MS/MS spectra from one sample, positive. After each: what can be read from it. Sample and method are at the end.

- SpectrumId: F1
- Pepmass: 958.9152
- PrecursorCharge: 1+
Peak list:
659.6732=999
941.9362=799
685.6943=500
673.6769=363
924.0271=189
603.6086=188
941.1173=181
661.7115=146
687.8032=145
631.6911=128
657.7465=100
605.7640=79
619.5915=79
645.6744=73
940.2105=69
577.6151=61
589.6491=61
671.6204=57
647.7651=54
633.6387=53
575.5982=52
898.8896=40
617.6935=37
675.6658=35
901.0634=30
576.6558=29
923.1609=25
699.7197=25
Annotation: Tentative composition C62H120NO5+. RT = 73.9 min

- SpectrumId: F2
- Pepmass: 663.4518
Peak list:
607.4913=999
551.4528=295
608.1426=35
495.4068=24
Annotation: Ion formula C42H64O4P+; adduct and structure open. This scan alone may not settle the call. Some main peaks are unassigned, so the spectrum may be mixed. RT = 73.8 min

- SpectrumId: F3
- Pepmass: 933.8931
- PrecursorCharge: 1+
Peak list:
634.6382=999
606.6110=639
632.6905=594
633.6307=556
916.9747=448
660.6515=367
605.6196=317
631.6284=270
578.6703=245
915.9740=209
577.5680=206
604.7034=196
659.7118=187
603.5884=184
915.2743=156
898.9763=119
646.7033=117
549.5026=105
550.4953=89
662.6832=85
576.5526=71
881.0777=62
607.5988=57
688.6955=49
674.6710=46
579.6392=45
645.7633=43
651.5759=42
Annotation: Tentatively the lipid Cer 59:3;O4 (C59H113NO5, [M+NH4]+). RT = 73.6 min

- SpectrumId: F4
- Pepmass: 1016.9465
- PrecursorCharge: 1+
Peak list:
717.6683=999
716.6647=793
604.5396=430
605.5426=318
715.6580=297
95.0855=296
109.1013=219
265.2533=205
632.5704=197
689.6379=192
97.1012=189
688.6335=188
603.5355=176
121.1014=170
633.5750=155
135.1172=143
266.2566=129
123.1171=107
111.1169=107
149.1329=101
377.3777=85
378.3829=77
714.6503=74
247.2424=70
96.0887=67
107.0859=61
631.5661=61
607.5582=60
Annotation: Tentative composition C65H124NO6+. What was isolated is the M+2 isotope of that ion. RT = 73.7 min

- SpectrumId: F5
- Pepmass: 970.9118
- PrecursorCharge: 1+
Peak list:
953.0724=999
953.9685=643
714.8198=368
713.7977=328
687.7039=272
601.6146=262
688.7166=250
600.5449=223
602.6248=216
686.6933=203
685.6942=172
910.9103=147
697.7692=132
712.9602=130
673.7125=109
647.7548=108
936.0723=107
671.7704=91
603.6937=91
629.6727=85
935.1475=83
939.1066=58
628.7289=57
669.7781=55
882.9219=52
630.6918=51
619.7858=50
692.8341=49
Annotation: Tentative composition C63H120NO5+. This scan alone may not settle the call. RT = 73.7 min

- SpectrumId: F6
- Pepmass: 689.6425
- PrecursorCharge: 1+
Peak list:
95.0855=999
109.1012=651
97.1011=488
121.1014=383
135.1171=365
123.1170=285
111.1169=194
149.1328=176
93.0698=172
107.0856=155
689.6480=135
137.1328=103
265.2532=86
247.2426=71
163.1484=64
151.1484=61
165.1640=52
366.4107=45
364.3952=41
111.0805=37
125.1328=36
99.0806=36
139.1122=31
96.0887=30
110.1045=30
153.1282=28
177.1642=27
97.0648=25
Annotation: Tentative composition C45H85O4+. RT = 73.8 min.
Fragment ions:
- 689.6480: C45H85O4+ (precursor)
- 265.2532: C18H33O+
- 247.2426: C18H31+
- 165.1640: C12H21+
- 163.1484: C12H19+
- 151.1484: C11H19+
- 149.1328: C11H17+
- 137.1328: C10H17+
- 135.1171: C10H15+
- 123.1170: C9H15+
- 121.1014: C9H13+
- 111.1169: C8H15+
- 109.1012: C8H13+
- 107.0856: C8H11+
- 97.1011: C7H13+
- 95.0855: C7H11+
- 93.0698: C7H9+

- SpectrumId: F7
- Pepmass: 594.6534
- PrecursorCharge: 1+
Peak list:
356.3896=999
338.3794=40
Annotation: Ion formula C40H84NO+; adduct and structure open. This scan alone may not settle the call. RT = 73.9 min.
Fragment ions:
- 356.3896: C23H50NO+

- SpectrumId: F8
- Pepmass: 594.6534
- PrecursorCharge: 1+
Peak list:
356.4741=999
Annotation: Ion formula C40H84NO+; adduct and structure open. This scan alone may not settle the call. Some main peaks are unassigned, so the spectrum may be mixed. RT = 73.9 min

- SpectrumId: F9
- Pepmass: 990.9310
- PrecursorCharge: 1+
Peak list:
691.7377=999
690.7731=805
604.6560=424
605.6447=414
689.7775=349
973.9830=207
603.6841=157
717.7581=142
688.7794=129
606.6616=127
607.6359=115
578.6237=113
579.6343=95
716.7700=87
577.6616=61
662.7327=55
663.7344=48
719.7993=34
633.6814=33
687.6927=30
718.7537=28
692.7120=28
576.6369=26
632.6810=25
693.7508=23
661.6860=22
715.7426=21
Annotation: Tentative composition C63H122NO6+. What was isolated is the M+2 isotope of that ion. RT = 73.8 min

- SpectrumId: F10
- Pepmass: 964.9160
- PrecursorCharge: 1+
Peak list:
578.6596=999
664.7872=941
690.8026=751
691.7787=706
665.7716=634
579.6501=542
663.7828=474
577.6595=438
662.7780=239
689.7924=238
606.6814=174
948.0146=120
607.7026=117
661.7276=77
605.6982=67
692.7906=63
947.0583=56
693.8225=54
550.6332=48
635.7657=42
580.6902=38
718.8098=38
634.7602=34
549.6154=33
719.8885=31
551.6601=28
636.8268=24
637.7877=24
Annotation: Tentative composition C61H120NO6+. What was isolated is the M+2 isotope of that ion. RT = 73.7 min

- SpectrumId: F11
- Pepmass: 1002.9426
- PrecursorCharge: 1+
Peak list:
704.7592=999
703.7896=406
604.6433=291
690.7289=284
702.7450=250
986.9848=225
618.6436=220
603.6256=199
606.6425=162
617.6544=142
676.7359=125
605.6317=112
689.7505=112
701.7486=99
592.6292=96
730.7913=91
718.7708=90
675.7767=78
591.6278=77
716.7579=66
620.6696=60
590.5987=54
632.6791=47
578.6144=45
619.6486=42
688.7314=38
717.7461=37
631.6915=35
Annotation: Tentative composition C64H124NO6+. This scan alone may not settle the call. RT = 74.0 min

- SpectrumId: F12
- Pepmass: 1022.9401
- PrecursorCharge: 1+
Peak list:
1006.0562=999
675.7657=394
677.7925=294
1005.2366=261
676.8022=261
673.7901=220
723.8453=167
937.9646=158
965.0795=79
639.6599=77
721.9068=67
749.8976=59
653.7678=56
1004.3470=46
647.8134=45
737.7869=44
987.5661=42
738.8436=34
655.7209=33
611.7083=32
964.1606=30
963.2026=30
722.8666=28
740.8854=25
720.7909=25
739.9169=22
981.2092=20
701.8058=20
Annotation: Tentative composition C67H122NO5+. What was isolated is the M+2 isotope of that ion. RT = 73.9 min

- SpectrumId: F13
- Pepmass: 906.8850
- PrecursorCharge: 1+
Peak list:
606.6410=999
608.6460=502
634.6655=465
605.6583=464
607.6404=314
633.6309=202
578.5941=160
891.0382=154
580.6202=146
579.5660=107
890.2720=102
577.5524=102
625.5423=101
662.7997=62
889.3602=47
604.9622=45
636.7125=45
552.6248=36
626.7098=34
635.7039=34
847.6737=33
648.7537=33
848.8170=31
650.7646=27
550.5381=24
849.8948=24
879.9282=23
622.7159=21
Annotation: Tentative composition C58H116NO5+. This scan alone may not settle the call. RT = 73.9 min

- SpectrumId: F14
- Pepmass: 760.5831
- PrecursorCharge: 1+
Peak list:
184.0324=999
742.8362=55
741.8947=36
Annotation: Ion formula C42H83NO8P+; adduct and structure open. This scan alone may not settle the call. RT = 73.8 min

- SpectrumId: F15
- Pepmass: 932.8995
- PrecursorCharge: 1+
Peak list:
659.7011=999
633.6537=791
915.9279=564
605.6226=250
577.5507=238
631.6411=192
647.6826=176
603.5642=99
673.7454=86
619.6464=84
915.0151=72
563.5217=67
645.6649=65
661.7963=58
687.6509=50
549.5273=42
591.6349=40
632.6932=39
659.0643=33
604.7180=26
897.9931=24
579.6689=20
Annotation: Tentative composition C60H118NO5+. RT = 73.8 min

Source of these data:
Species: Homo sapiens
Mass spectrometer: LTQ Orbitrap Velos
Preparation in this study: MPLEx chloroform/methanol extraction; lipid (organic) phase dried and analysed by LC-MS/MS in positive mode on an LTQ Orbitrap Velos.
Material: Calu-3 2B4 cells
Treatment: MERS-CoV delta4b mutant infection
Time: 0 hours
Method: lipidomics, positive mode
Data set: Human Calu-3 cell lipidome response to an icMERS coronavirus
